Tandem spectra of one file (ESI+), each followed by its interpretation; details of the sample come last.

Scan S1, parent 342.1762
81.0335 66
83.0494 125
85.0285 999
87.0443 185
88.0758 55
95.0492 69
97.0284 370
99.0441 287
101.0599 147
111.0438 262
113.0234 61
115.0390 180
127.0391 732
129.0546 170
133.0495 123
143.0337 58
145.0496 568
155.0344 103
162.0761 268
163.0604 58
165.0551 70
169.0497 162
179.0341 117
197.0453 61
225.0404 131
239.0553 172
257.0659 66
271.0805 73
Tentative composition C13H28NO9+. A better scan would help confirm this. (p = 0.90). tR 0.7 min.
Fragment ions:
  81.0335 = C5H5O+
  83.0494 = C5H7O+
  85.0285 = C4H5O2+
  87.0443 = C4H7O2+
  95.0492 = C6H7O+
  97.0284 = C5H5O2+
  99.0441 = C5H7O2+
  101.0599 = C5H9O2+
  111.0438 = C6H7O2+
  113.0234 = C5H5O3+
  115.0390 = C5H7O3+
  127.0391 = C6H7O3+
  129.0546 = C6H9O3+
  133.0495 = C5H9O4+
  143.0337 = C6H7O4+
  145.0496 = C6H9O4+
  155.0344 = C7H7O4+
  162.0761 = C6H12NO4+
  163.0604 = C6H11O5+
  165.0551 = C9H9O3+
  169.0497 = C8H9O4+
  179.0341 = C9H7O4+

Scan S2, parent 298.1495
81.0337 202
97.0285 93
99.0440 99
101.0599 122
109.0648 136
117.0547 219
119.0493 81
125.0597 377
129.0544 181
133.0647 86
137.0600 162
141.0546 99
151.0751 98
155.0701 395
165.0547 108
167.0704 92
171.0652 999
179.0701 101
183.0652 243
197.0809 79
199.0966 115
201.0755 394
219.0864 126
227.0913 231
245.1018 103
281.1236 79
Ion C11H24NO8+, likely [M+NH4]+ of C11H20O8; structure open. (p = 0.86). tR 0.8 min.
Fragment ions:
  81.0337 = C5H5O+
  97.0285 = C5H5O2+
  99.0440 = C5H7O2+
  101.0599 = C5H9O2+
  109.0648 = C7H9O+
  117.0547 = C5H9O3+
  119.0493 = C8H7O+
  125.0597 = C7H9O2+
  129.0544 = C6H9O3+
  133.0647 = C9H9O+
  137.0600 = C8H9O2+
  141.0546 = C7H9O3+
  151.0751 = C9H11O2+
  155.0701 = C8H11O3+
  165.0547 = C9H9O3+
  167.0704 = C9H11O3+
  171.0652 = C8H11O4+
  179.0701 = C10H11O3+
  183.0652 = C9H11O4+
  197.0809 = C10H13O4+
  199.0966 = C10H15O4+
  201.0755 = C9H13O5+
  219.0864 = C9H15O6+
  227.0913 = C11H15O5+
  245.1018 = C11H17O6+
  281.1236 = C11H21O8+

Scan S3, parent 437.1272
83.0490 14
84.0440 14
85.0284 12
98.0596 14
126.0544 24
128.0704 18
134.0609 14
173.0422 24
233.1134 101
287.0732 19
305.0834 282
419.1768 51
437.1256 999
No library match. No formula scored well. Fragments with one fitting formula: 128.0704 C6H10NO2+, 84.0440 C4H6NO+, 83.0490 C5H7O+. tR 0.9 min.

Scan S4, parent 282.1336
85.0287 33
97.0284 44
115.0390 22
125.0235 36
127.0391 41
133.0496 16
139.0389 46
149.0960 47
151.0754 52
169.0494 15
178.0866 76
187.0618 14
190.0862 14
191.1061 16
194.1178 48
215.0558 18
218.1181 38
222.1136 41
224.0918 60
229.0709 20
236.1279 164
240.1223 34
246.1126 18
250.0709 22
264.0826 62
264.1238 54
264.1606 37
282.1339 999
Ion C14H20NO5+, likely [M+H]+ of C14H19NO5; structure open. (p = 0.71). tR 1.0 min.
Candidates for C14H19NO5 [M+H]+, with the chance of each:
  CC(=O)CC(C)NC(Cc1ccc(O)c(O)c1)C(=O)O, p=20%
  CC(=O)C=CC=C(C)C1CNC(C(=O)O)C1CC(=O)O (in silico), p=3%
  none of these, p=77%
Fragment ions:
  85.0287 = C4H5O2+
  97.0284 = C5H5O2+
  115.0390 = C5H7O3+
  125.0235 = C6H5O3+
  127.0391 = C6H7O3+
  133.0496 = C5H9O4+
  139.0389 = C7H7O3+
  149.0960 = C10H13O+
  151.0754 = C9H11O2+
  169.0494 = C8H9O4+
  178.0866 = C10H12NO2+
  190.0862 = C11H12NO2+
  191.1061 = C12H15O2+
  194.1178 = C11H16NO2+
  218.1181 = C13H16NO2+
  224.0918 = C11H14NO4+
  236.1279 = C13H18NO3+
  240.1223 = C12H18NO4+
  246.1126 = C14H16NO3+
  264.1238 = C14H18NO4+
  282.1339 = C14H20NO5+ precursor

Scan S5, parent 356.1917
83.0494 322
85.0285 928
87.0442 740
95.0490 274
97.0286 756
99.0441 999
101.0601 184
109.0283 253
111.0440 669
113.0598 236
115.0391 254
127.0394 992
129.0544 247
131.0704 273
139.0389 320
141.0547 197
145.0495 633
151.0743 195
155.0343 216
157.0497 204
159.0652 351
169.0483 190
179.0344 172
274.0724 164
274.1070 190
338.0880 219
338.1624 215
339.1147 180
Ion C14H30NO9+, likely [M+NH4]+ of C14H26O9; structure open. (p = 0.87). tR 1.0 min.
Fragment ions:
  83.0494 = C5H7O+
  85.0285 = C4H5O2+
  87.0442 = C4H7O2+
  95.0490 = C6H7O+
  97.0286 = C5H5O2+
  99.0441 = C5H7O2+
  101.0601 = C5H9O2+
  109.0283 = C6H5O2+
  111.0440 = C6H7O2+
  113.0598 = C6H9O2+
  115.0391 = C5H7O3+
  127.0394 = C6H7O3+
  129.0544 = C6H9O3+
  131.0704 = C6H11O3+
  139.0389 = C7H7O3+
  141.0547 = C7H9O3+
  145.0495 = C6H9O4+
  155.0343 = C7H7O4+
  157.0497 = C7H9O4+
  159.0652 = C7H11O4+
  179.0344 = C9H7O4+

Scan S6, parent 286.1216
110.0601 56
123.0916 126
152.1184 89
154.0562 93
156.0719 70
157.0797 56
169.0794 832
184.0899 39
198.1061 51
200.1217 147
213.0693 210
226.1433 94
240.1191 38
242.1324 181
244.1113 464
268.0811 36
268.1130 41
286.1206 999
Ion C12H20N3O3S+, likely [M+H]+ of C12H19N3O3S; structure open. (p = 0.80). tR 1.6 min.
Candidates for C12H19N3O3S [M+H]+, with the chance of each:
  CSc1c(CC(C(=O)[O-])N(C)C(C)=O)[n+](C)cn1C (in silico), p=20%
  none of these, p=80%
Fragment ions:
  110.0601 = C6H8NO+
  123.0916 = C7H11N2+
  152.1184 = C8H14N3+
  154.0562 = C7H10N2S+•
  157.0797 = C7H13N2S+
  169.0794 = C8H13N2S+
  184.0899 = C8H14N3S+
  198.1061 = C9H16N3S+
  200.1217 = C9H18N3S+
  213.0693 = C9H13N2O2S+
  226.1433 = C12H20NO3+
  242.1324 = C11H20N3OS+
  244.1113 = C10H18N3O2S+
  286.1206 = C12H20N3O3S+ precursor

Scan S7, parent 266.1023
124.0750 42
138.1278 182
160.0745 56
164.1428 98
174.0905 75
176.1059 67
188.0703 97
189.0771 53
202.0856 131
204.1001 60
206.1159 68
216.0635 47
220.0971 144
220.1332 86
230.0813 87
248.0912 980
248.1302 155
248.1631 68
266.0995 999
Ion C13H16NO5+, likely [M+H]+ of C13H15NO5; structure open. (p = 0.90). tR 1.8 min.
Fragment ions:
  124.0750 = C7H10NO+
  174.0905 = C11H12NO+
  188.0703 = C11H10NO2+
  202.0856 = C12H12NO2+
  220.0971 = C12H14NO3+
  230.0813 = C13H12NO3+
  248.0912 = C13H14NO4+
  266.0995 = C13H16NO5+ precursor

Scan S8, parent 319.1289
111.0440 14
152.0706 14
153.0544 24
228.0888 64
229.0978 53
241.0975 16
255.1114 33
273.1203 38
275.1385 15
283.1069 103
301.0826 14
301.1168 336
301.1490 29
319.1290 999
Tentative composition C16H19N2O5+. tR 1.9 min.

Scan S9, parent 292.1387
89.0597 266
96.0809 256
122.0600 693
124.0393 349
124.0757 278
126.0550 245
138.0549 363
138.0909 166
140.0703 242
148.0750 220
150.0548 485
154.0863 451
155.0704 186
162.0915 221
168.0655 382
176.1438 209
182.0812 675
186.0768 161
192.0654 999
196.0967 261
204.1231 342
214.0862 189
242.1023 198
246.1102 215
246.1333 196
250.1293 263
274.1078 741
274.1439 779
Tentative composition C12H22NO7+. (p = 0.53). tR 2.3 min.
Fragment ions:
  89.0597 = C4H9O2+
  96.0809 = C6H10N+
  122.0600 = C7H8NO+
  124.0393 = C6H6NO2+
  124.0757 = C7H10NO+
  126.0550 = C6H8NO2+
  138.0549 = C7H8NO2+
  138.0909 = C8H12NO+
  140.0703 = C7H10NO2+
  148.0750 = C9H10NO+
  150.0548 = C8H8NO2+
  154.0863 = C8H12NO2+
  155.0704 = C8H11O3+
  162.0915 = C10H12NO+
  182.0812 = C9H12NO3+
  186.0768 = C8H12NO4+
  192.0654 = C10H10NO3+
  196.0967 = C10H14NO3+
  204.1231 = C9H18NO4+
  242.1023 = C11H16NO5+
  246.1333 = C11H20NO5+
  250.1293 = C10H20NO6+

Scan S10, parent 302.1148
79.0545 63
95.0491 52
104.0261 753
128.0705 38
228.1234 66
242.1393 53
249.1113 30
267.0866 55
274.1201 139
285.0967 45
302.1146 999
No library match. No formula scored well. Neutral losses: CO to 274.1201. Fragments with one fitting formula: 128.0705 C6H10NO2+, 95.0491 C6H7O+, 79.0545 C6H7+. tR 2.4 min.

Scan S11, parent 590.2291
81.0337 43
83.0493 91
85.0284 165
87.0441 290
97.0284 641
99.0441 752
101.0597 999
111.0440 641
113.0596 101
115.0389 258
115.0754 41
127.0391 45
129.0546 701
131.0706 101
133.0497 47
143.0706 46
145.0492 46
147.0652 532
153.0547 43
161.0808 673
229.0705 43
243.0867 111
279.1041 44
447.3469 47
Tentative composition C22H40NO17+. (p = 0.75). tR 2.4 min.
Fragment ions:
  81.0337 = C5H5O+
  83.0493 = C5H7O+
  85.0284 = C4H5O2+
  87.0441 = C4H7O2+
  97.0284 = C5H5O2+
  99.0441 = C5H7O2+
  101.0597 = C5H9O2+
  111.0440 = C6H7O2+
  113.0596 = C6H9O2+
  115.0389 = C5H7O3+
  115.0754 = C6H11O2+
  127.0391 = C6H7O3+
  129.0546 = C6H9O3+
  131.0706 = C6H11O3+
  133.0497 = C5H9O4+
  143.0706 = C7H11O3+
  145.0492 = C6H9O4+
  147.0652 = C6H11O4+
  153.0547 = C8H9O3+
  161.0808 = C7H13O4+
  229.0705 = C10H13O6+
  243.0867 = C11H15O6+

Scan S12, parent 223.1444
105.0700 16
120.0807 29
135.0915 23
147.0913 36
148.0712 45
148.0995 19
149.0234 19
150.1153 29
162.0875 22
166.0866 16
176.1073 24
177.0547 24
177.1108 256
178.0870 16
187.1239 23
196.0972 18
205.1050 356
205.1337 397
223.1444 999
The ion is C12H19N2O2+. tR 2.5 min.

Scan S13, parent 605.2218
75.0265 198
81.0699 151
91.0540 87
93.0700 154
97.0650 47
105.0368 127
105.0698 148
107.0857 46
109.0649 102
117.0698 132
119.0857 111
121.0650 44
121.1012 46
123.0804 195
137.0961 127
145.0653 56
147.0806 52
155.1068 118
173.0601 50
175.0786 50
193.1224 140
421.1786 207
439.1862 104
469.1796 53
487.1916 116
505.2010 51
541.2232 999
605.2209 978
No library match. No formula scored well. Fragments with one fitting formula: 155.1068 C9H15O2+, 137.0961 C9H13O+, 123.0804 C8H11O+, 119.0857 C9H11+, 117.0698 C9H9+, 109.0649 C7H9O+, 105.0698 C8H9+, 93.0700 C7H9+, 91.0540 C7H7+, 81.0699 C6H9+. tR 2.5 min.

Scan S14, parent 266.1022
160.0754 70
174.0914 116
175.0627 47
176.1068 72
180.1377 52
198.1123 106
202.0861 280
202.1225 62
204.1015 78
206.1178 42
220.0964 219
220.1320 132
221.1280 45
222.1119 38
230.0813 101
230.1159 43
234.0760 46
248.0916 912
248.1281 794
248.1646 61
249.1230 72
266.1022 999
Ion C13H16NO5+, likely [M+H]+ of C13H15NO5; structure open. (p = 0.87). tR 2.6 min.
Fragment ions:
  160.0754 = C10H10NO+
  174.0914 = C11H12NO+
  176.1068 = C11H14NO+
  202.0861 = C12H12NO2+
  204.1015 = C12H14NO2+
  220.0964 = C12H14NO3+
  222.1119 = C12H16NO3+
  230.0813 = C13H12NO3+
  234.0760 = C12H12NO4+
  248.0916 = C13H14NO4+
  266.1022 = C13H16NO5+ precursor

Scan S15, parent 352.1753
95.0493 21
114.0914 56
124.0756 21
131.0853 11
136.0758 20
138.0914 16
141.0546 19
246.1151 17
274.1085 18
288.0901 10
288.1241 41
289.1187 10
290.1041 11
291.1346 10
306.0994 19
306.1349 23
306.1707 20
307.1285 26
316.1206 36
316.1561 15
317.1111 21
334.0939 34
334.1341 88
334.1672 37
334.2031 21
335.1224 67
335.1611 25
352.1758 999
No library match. No formula scored well. Neutral losses: CH2O2 to 306.1707. Fragments with one fitting formula: 141.0546 C7H9O3+, 138.0914 C8H12NO+, 136.0758 C8H10NO+, 131.0853 C10H11+, 124.0756 C7H10NO+, 114.0914 C6H12NO+, 95.0493 C6H7O+. Commonly read as 136.0758 (tyrosine immonium), though other structures fit. tR 2.7 min.

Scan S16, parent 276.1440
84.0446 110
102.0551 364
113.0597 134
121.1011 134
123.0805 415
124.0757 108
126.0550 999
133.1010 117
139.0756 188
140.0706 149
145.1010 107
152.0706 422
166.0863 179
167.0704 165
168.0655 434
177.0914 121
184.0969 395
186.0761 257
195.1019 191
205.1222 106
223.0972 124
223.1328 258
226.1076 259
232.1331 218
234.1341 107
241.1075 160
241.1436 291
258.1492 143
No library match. No formula scored well. Neutral losses: H2O + NH3 to 241.1075, C2H2O to 234.1341. Fragments with one fitting formula: 140.0706 C7H10NO2+, 126.0550 C6H8NO2+, 124.0757 C7H10NO+, 123.0805 C8H11O+, 113.0597 C6H9O2+, 102.0551 C4H8NO2+, 84.0446 C4H6NO+. tR 3.4 min.

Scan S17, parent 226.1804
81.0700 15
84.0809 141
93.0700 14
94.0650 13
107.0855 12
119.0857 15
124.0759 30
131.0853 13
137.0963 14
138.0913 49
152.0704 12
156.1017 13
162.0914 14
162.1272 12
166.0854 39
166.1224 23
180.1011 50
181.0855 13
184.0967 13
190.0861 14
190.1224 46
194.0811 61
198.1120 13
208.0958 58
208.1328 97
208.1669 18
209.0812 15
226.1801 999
Tentative composition C13H24NO2+. This spectrum alone may not be enough to confirm it. tR 3.4 min.

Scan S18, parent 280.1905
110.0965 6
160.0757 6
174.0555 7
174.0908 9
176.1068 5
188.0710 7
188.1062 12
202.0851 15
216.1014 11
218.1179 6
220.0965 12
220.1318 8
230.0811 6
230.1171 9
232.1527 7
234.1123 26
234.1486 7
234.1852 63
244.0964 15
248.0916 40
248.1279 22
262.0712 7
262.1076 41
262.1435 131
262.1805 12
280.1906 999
Tentative composition C16H26NO3+. tR 3.7 min.

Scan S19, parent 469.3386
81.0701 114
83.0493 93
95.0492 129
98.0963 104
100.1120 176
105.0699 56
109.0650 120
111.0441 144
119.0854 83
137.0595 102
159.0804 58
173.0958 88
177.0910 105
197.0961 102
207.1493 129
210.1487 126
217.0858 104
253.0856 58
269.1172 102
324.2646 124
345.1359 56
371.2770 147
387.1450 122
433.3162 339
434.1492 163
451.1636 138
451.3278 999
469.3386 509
Tentative composition C24H45N4O5+. (p = 0.81). tR 3.9 min.
Fragment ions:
  81.0701 = C6H9+
  83.0493 = C5H7O+
  95.0492 = C6H7O+
  98.0963 = C6H12N+
  100.1120 = C6H14N+
  105.0699 = C8H9+
  109.0650 = C7H9O+
  111.0441 = C6H7O2+
  119.0854 = C9H11+
  137.0595 = C8H9O2+
  159.0804 = C11H11O+
  173.0958 = C12H13O+
  177.0910 = C11H13O2+
  197.0961 = C14H13O+
  207.1493 = C12H19N2O+
  210.1487 = C12H20NO2+
  217.0858 = C13H13O3+
  253.0856 = C16H13O3+
  324.2646 = C18H34N3O2+
  433.3162 = C24H41N4O3+
  451.3278 = C24H43N4O4+
  469.3386 = C24H45N4O5+ precursor

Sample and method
Source given for the study: environmental samples
MS platform: Q Exactive
Extract: solid phase extraction (PPL), methanol
Method: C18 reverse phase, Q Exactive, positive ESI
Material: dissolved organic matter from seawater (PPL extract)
Project: Lab ETNP 2017 and 2018
